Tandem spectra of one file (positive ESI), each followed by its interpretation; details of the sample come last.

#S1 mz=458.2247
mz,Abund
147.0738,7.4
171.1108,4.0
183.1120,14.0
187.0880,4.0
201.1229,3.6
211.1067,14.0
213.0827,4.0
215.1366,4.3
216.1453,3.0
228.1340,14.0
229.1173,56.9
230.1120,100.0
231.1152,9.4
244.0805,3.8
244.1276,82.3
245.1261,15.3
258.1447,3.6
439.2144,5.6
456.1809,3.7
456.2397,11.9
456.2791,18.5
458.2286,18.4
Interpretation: Likely formula C19H31N5O8 ([M+H]+, ion C19H32N5O8+). Elutes at 84 s.
Structure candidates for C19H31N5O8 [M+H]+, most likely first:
- CC(C)C(NC(=O)C(N)CCC(=O)O)C(=O)N1CCCC1C(=O)NC(CC(N)=O)C(=O)O (in silico): 0.16
- not listed: 0.84

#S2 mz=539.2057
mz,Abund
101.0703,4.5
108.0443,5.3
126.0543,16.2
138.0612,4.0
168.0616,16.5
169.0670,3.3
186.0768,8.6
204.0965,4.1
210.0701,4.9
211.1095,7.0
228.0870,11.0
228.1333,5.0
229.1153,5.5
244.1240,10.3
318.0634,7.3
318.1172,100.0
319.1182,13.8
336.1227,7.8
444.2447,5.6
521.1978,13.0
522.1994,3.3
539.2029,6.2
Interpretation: Likely formula C21H34N2O14 ([M+H]+, ion C21H35N2O14+). Likely class: Organooxygen compounds. This scan alone may not settle the call. Elutes at 78 s.
Structure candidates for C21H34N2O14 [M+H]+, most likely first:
- CC(=O)NC1C(O)OC(CO)C(OC2OC(COC(C)=O)C(O)C(OC(C)C(=O)O)C2NC(C)=O)C1O (in silico): 0.06
- (DAG)(NAM)-None, CC(=O)NC1C(OC2C(CO)OC(O)C(NC(C)=O)C2OC(C)C(=O)O)OC(COC(C)=O)C(O)C1O: 0.04
- (NAG)(DAM)-None, CC(=O)NC1C(OC2C(COC(C)=O)OC(O)C(NC(C)=O)C2OC(C)C(=O)O)OC(CO)C(O)C1O: 0.03
- not listed: 0.87

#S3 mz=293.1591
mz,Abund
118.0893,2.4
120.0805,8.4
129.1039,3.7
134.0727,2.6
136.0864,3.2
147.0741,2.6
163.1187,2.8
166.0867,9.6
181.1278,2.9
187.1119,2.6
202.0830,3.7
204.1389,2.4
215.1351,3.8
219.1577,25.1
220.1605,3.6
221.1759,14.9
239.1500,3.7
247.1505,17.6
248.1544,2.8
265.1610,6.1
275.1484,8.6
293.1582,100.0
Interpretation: Tentative composition C14H21N4O3+. Elutes at 70 s.

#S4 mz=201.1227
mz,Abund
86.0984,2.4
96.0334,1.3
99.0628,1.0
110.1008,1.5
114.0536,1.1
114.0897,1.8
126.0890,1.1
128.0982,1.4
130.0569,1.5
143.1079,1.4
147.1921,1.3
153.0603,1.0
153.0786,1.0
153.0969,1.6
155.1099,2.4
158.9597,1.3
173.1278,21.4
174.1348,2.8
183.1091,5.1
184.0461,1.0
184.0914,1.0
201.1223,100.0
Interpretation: Likely formula C9H16N2O3 ([M+H]+, ion C9H17N2O3+). This scan alone may not settle the call. Elutes at 47 s.
Structure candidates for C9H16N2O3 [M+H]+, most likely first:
- Cyclo-(Ile-Ser), CCC(C)C1NC(=O)C(CO)NC1=O: 0.05
- CC(C)CC1N=C(O)C(CO)N=C1O: 0.05
- not listed: 0.90

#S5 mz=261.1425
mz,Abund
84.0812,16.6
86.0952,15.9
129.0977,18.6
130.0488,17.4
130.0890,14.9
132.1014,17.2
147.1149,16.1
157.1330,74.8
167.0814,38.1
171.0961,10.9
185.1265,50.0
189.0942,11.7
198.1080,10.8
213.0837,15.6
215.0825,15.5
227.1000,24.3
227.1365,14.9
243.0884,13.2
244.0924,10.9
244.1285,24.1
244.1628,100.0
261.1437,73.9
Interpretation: Ion formula C11H21N2O5+; adduct and structure open. This scan alone may not settle the call. Elutes at 83 s.

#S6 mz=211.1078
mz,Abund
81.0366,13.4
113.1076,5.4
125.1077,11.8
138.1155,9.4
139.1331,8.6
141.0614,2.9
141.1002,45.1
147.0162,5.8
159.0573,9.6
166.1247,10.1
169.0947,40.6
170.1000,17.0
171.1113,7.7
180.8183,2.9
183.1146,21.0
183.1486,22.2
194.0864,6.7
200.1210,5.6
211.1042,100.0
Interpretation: Tentative composition C10H15N2O3+. This scan alone may not settle the call. Elutes at 79 s.

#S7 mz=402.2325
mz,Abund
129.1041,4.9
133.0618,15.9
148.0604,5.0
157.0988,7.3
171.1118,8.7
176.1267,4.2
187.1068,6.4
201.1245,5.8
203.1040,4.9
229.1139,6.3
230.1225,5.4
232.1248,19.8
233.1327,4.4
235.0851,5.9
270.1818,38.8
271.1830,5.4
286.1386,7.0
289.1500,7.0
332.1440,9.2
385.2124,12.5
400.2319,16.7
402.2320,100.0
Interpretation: Likely formula C17H31N5O6 ([M+H]+, ion C17H32N5O6+). This scan alone may not settle the call. Elutes at 85 s.

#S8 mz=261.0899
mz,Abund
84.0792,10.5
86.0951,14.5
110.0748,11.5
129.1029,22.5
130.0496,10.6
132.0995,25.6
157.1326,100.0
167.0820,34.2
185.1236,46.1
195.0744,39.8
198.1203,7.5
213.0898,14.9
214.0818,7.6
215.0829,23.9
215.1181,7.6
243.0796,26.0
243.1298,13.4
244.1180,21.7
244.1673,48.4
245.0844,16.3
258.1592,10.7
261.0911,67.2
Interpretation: [M+H]+ of C10H16N2O4S; a weak lead is PyroGlu-Met, CSCCC(NC(=O)C1CCC(=O)N1)C(=O)O or something close to it. This scan alone may not settle the call. Elutes at 87 s.
Structure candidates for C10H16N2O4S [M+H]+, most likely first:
- PyroGlu-Met, CSCCC(NC(=O)C1CCC(=O)N1)C(=O)O: 0.27
- not listed: 0.73

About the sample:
Organism or sample type: Staphylococcus epidermidis
MS platform: maXis
Setting: healthy human skin isolate
Extract: methanol
Medium: Tryptic Soy Broth
Material: bacterial culture supernatant extract
Project: Staphylococcus healthy skin isolates
Repository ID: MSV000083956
